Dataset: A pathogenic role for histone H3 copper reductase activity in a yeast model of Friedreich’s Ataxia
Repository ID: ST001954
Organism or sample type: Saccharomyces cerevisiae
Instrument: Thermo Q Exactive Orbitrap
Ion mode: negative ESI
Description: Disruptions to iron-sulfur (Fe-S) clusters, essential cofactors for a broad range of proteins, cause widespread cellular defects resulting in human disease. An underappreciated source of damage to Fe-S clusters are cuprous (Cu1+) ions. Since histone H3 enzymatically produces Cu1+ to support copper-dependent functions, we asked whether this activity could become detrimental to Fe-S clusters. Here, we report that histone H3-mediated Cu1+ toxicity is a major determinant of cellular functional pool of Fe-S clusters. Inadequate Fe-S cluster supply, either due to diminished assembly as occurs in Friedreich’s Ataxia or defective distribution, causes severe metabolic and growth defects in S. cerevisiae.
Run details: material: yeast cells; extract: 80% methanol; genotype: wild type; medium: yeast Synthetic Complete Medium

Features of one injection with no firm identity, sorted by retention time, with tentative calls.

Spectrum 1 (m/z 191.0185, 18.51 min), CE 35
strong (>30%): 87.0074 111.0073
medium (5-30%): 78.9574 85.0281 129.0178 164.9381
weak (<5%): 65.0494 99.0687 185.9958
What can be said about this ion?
Tentative composition C6H7O7-. This spectrum alone may not be enough to confirm it.

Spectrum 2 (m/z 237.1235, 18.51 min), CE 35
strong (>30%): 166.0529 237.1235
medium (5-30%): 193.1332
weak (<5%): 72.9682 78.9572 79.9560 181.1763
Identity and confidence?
Ranked ion formulas (unconfirmed): C12H17N2O3- (score 0.87, explains 63%). Top candidate: [M-H]- of C12H18N2O3.

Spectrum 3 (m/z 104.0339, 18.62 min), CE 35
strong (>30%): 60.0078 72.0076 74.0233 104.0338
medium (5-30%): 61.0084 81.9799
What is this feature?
Losses from the precursor: CH2O to 74.0233, CH4O to 72.0076.

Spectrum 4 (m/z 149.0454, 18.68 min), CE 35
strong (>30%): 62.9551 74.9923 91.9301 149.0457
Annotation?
Tentative composition C5H9O5-. The spectrum may be mixed.

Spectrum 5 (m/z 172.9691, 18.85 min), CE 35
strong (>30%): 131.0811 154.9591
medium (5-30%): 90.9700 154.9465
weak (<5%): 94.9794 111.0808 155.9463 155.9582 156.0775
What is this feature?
Likely inorganic or metal-containing ion. Confidence 0.80. The spectrum may be mixed.

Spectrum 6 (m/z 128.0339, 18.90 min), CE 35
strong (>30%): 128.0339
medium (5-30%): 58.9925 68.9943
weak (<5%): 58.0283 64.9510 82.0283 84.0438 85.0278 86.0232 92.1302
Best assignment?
Losses from the precursor: C2H2O to 86.0232, HNCO to 85.0278, CO2 to 84.0438, CH2O2 to 82.0283.

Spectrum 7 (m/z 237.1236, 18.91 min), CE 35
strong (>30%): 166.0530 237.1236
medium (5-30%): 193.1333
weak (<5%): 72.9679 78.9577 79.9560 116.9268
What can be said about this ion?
Ranked ion formulas (unconfirmed): C12H17N2O3- (score 0.86, explains 64%). Top candidate: [M-H]- of C12H18N2O3.

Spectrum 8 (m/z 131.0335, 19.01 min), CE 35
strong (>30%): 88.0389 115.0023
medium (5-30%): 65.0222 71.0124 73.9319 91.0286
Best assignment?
By mass alone: 115.0023 C4H3O4-. The spectrum may be mixed.
